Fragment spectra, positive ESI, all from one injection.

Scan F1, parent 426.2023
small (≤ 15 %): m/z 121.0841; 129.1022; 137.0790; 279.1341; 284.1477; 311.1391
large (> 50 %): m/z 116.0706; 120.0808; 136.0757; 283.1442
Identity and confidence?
[M+H]+ of C23H27N3O5; probably Phe-Tyr-Pro, NC(Cc1ccccc1)C(=O)NC(Cc1ccc(O)cc1)C(=O)N1CCCC1C(=O)O or a near isomer. Confidence 0.74. Retention 142 s.
Ranked candidates for C23H27N3O5 [M+H]+: Phe-Tyr-Pro, NC(Cc1ccccc1)C(=O)NC(Cc1ccc(O)cc1)C(=O)N1CCCC1C(=O)O (74%) | other (26%)
Fragment ions: 311.1391 C18H19N2O3+ | 283.1442 C17H19N2O2+ | 279.1341 C14H19N2O4+ | 136.0757 C8H10NO+ | 116.0706 C5H10NO2+

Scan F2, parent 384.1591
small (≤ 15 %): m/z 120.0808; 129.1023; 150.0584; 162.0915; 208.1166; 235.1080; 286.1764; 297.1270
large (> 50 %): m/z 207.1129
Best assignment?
[M+H]+ of C17H25N3O5S; probably Ser-Phe-Met, CSCCC(NC(=O)C(Cc1ccccc1)NC(=O)C(N)CO)C(=O)O or a near isomer. Confidence 0.72. Retention 144 s.
Ranked candidates for C17H25N3O5S [M+H]+: Ser-Phe-Met, CSCCC(NC(=O)C(Cc1ccccc1)NC(=O)C(N)CO)C(=O)O (72%) | other (28%)
Fragment ions: 235.1080 C12H15N2O3+ | 207.1129 C11H15N2O2+ | 162.0915 C10H12NO+ | 150.0584 C5H12NO2S+

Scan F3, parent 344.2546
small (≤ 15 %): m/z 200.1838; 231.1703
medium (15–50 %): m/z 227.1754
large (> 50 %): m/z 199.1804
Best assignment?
Tentatively Ile-Leu-Val, CCC(C)C(N)C(=O)NC(CC(C)C)C(=O)NC(C(=O)O)C(C)C or a related isomer (C17H33N3O4, [M+H]+). Confidence 0.51. Retention 145 s.
Ranked candidates for C17H33N3O4 [M+H]+: Leu-Leu-Val, CC(C)CC(N)C(=O)NC(CC(C)C)C(=O)NC(C(=O)O)C(C)C (5%) | Ile-Ile-Val, CCC(C)C(N)C(=O)NC(C(=O)NC(C(=O)O)C(C)C)C(C)CC (5%) | Ile-Leu-Val, CCC(C)C(N)C(=O)NC(CC(C)C)C(=O)NC(C(=O)O)C(C)C (4%) | Leu-Ile-Val, CCC(C)C(NC(=O)C(N)CC(C)C)C(=O)NC(C(=O)O)C(C)C (3%) | other (83%)
Fragment ions: 231.1703 C11H23N2O3+ | 227.1754 C12H23N2O2+ | 199.1804 C11H23N2O+

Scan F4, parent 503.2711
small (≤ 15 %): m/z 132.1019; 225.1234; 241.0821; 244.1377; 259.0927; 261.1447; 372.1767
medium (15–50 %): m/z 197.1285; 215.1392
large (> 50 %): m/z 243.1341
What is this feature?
Tentatively CC(C)CC(N)C(=O)NC(CCC(=O)O)C(=O)NC(CCC(=O)O)C(=O)NC(CC(C)C)C(=O)O or a related isomer (C22H38N4O9, [M+H]+). Class: Polypeptides. Confidence 0.51. Retention 145 s.
Ranked candidates for C22H38N4O9 [M+H]+: CC(C)CC(N)C(=O)NC(CCC(=O)O)C(=O)NC(CCC(=O)O)C(=O)NC(CC(C)C)C(=O)O (16%) | other (84%)
Fragment ions: 372.1767 C16H26N3O7+ | 261.1447 C11H21N2O5+ | 243.1341 C11H19N2O4+ | 215.1392 C10H19N2O3+ | 197.1285 C10H17N2O2+ | 132.1019 C6H14NO2+

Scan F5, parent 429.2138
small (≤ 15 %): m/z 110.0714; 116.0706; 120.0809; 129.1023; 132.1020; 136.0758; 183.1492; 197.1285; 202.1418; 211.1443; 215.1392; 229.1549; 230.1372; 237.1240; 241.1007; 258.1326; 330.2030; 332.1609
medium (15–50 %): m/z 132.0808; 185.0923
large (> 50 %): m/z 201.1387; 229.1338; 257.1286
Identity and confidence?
Likely formula C22H28N4O5 ([M+H]+, ion C22H29N4O5+). Confidence 0.89. Retention 149 s.
Fragment ions: 332.1609 C17H22N3O4+ (C5H7NO lost) | 257.1286 C15H17N2O2+ | 237.1240 C12H17N2O3+ | 229.1549 C11H21N2O3+ | 229.1338 C14H17N2O+ | 215.1392 C10H19N2O3+ | 201.1387 C13H17N2+ | 197.1285 C10H17N2O2+ | 185.0923 C8H13N2O3+ | 183.1492 C10H19N2O+ | 136.0758 C8H10NO+ | 132.0808 C9H10N+ | 116.0706 C5H10NO2+ | 110.0714 C5H8N3+

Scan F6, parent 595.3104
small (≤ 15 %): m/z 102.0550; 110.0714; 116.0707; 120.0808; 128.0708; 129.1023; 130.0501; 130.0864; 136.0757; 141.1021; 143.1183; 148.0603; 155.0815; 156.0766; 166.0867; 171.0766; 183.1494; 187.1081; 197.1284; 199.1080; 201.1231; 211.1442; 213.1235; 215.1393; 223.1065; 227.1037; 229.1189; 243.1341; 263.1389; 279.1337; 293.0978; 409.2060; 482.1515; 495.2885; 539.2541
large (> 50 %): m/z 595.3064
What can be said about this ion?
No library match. No formula scored well. Small ions: 171.0766 C7H11N2O3+, 166.0867 C9H12NO2+, 156.0766 C6H10N3O2+, 155.0815 C7H11N2O2+, 143.1183 C7H15N2O+, 141.1021 C7H13N2O+, 136.0757 C8H10NO+, 130.0864 C6H12NO2+, 130.0501 C5H8NO3+, 128.0708 C6H10NO2+, 116.0707 C5H10NO2+, 110.0714 C5H8N3+, 102.0550 C4H8NO2+. Possible markers: 136.0757 (tyrosine immonium), 110.0714 (histidine immonium). Retention 151 s.

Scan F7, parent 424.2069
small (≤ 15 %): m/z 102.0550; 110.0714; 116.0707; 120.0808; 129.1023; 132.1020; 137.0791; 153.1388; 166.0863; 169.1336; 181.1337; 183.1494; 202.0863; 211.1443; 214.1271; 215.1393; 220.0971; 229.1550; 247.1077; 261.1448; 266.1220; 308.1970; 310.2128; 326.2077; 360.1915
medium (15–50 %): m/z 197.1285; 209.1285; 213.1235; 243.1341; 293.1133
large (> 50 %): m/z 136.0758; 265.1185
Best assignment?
Tentatively Tyr-Leu-Glu, CC(C)CC(NC(=O)C(N)Cc1ccc(O)cc1)C(=O)NC(CCC(=O)O)C(=O)O or a related isomer (C20H29N3O7, [M+H]+). Confidence 0.51. Retention 155 s.
Fragment ions: 310.2128 C16H28N3O3+ | 293.1133 C14H17N2O5+ | 265.1185 C13H17N2O4+ | 247.1077 C13H15N2O3+ | 243.1341 C11H19N2O4+ | 229.1550 C11H21N2O3+ | 213.1235 C10H17N2O3+ | 211.1443 C11H19N2O2+ | 209.1285 C11H17N2O2+ | 202.0863 C12H12NO2+ | 197.1285 C10H17N2O2+ | 183.1494 C10H19N2O+ | 181.1337 C10H17N2O+ | 169.1336 C9H17N2O+ | 166.0863 C9H12NO2+ | 136.0758 C8H10NO+ | 132.1020 C6H14NO2+ | 116.0707 C5H10NO2+ | 102.0550 C4H8NO2+

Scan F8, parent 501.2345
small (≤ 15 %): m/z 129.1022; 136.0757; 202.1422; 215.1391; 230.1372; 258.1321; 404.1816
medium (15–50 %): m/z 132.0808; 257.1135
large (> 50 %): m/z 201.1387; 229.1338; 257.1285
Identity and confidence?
Ion formula probably C23H34N4NaO7+. This ion alone may not settle the call. Confidence 0.61. Retention 155 s.
Fragment ions: 404.1816 C20H26N3O6+ (C3H8NNaO lost) | 257.1285 C15H17N2O2+ | 257.1135 C11H17N2O5+ | 229.1338 C14H17N2O+ | 201.1387 C13H17N2+ | 132.0808 C9H10N+

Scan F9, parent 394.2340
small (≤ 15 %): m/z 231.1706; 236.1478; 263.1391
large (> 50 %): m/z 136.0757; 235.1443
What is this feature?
Tentatively Tyr-Val-Ile, CCC(C)C(NC(=O)C(NC(=O)C(N)Cc1ccc(O)cc1)C(C)C)C(=O)O or a related isomer (C20H31N3O5, [M+H]+). Confidence 0.52. Retention 157 s.
Ranked candidates for C20H31N3O5 [M+H]+: Tyr-Val-Leu, CC(C)CC(NC(=O)C(NC(=O)C(N)Cc1ccc(O)cc1)C(C)C)C(=O)O (11%) | Tyr-Val-Ile, CCC(C)C(NC(=O)C(NC(=O)C(N)Cc1ccc(O)cc1)C(C)C)C(=O)O (7%) | other (82%)
Fragment ions: 263.1391 C14H19N2O3+ | 235.1443 C13H19N2O2+ | 231.1706 C11H23N2O3+ | 136.0757 C8H10NO+

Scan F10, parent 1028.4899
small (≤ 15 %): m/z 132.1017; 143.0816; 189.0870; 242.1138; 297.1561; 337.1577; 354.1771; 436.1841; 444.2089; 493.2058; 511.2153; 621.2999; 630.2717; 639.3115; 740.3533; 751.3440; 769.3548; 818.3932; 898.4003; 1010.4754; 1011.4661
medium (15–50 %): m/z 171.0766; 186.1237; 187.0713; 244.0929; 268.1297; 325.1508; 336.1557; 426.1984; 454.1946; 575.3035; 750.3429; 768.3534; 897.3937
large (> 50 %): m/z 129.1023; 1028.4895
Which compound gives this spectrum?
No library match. No formula scored well. Mass differences fit NH3 to 1011.4661. Small ions: 171.0766 C7H11N2O3+, 143.0816 C6H11N2O2+, 132.1017 C6H14NO2+. Retention 157 s.

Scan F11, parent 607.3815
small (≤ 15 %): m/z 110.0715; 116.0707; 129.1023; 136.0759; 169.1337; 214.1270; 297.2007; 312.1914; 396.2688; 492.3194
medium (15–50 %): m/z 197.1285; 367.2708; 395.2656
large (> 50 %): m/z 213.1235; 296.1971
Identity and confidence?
Tentatively CC(C)C(NC(=O)C1CCCN1)C(=O)NC(C(=O)NC(C(=O)N1CCCC1C(=O)N1CCCC1C(=O)O)C(C)C)C(C)C or a related isomer (C30H50N6O7, [M+H]+). Confidence 0.65. Retention 158 s.
Ranked candidates for C30H50N6O7 [M+H]+: CC(C)C(NC(=O)C1CCCN1)C(=O)NC(C(=O)NC(C(=O)N1CCCC1C(=O)N1CCCC1C(=O)O)C(C)C)C(C)C (65%) | CC(C)C(N)C(=O)N1CCCC1C(=O)NC(C(=O)NC(C(=O)N1CCCC1C(=O)N1CCCC1C(=O)O)C(C)C)C(C)C (in silico) (4%) | other (31%)
Fragment ions: 395.2656 C20H35N4O4+ | 296.1971 C15H26N3O3+ | 213.1235 C10H17N2O3+ | 197.1285 C10H17N2O2+ | 169.1337 C9H17N2O+ | 116.0707 C5H10NO2+

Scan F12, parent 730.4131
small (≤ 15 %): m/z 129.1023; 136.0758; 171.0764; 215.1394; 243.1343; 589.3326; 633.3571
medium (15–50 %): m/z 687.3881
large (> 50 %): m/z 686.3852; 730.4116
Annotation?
[M+Na]+ of C34H57N7O9; probably CC(C)C(NC(=O)C(NC(=O)C1CCCN1C(=O)C(N)C(C)O)C(C)C)C(=O)NC(C(=O)N1CCCC1C(=O)N1CCCC1C(=O)O)C(C)C or a near isomer. Class: Polypeptides. This ion alone may not settle the call. Confidence 0.74. Retention 158 s.
Fragment ions: 730.4116 C34H57N7NaO9+ precursor | 633.3571 C29H50N6NaO8+ (C5H7NO lost) | 243.1343 C11H19N2O4+ | 215.1394 C10H19N2O3+

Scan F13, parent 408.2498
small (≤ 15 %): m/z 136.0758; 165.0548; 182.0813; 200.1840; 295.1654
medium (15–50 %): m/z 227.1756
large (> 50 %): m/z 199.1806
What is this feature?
Tentatively Ile-Leu-Tyr, CCC(C)C(N)C(=O)NC(CC(C)C)C(=O)NC(Cc1ccc(O)cc1)C(=O)O or a related isomer (C21H33N3O5, [M+H]+). Class: Polypeptides. Confidence 0.52. Retention 159 s.
Fragment ions: 295.1654 C15H23N2O4+ | 227.1756 C12H23N2O2+ | 199.1806 C11H23N2O+ | 182.0813 C9H12NO3+ | 136.0758 C8H10NO+

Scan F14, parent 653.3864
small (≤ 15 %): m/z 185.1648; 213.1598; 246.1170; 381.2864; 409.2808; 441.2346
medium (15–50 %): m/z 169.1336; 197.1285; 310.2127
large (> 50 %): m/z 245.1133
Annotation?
Tentatively CC(C)CC(NC(=O)C(N)C(C)C)C(=O)N1CCCC1C(=O)NC(C(=O)N1CCCC1C(=O)NC(CCC(=O)O)C(=O)O)C(C)C or a related isomer (C31H52N6O9, [M+H]+). Confidence 0.57. Retention 162 s.
Ranked candidates for C31H52N6O9 [M+H]+: CC(C)CC(NC(=O)C(N)C(C)C)C(=O)N1CCCC1C(=O)NC(C(=O)N1CCCC1C(=O)NC(CCC(=O)O)C(=O)O)C(C)C (57%) | other (43%)
Fragment ions: 441.2346 C20H33N4O7+ | 310.2127 C16H28N3O3+ | 245.1133 C10H17N2O5+ | 213.1598 C11H21N2O2+ | 197.1285 C10H17N2O2+ | 185.1648 C10H21N2O+ | 169.1336 C9H17N2O+

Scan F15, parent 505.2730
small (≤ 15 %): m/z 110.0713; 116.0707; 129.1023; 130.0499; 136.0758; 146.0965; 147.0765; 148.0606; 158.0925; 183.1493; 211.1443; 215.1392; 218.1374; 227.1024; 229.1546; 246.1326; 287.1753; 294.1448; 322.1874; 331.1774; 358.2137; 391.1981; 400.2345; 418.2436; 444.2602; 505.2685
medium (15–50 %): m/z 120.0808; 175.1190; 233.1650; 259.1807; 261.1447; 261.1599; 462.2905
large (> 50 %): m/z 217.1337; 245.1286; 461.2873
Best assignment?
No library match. No formula scored well. Small ions: 158.0925 C6H12N3O2+, 148.0606 C5H10NO4+, 147.0765 C5H11N2O3+, 146.0965 C10H12N+, 116.0707 C5H10NO2+. Retention 164 s.

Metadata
Sample origin: Mycolicibacterium sp. BK607
MS platform: Q Exactive
Preparation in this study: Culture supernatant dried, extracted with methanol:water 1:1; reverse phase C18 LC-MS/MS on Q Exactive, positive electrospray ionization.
Sample metadata: method: C18 reverse phase, positive mode, Q Exactive; extract: methanol-water (1:1); strain: Mycolicibacterium sp. BK607; material: culture supernatant; medium: R2A
Dataset: Populus trees 153 microbial isolates
Keywords: Populus tree, Plant-microbiome
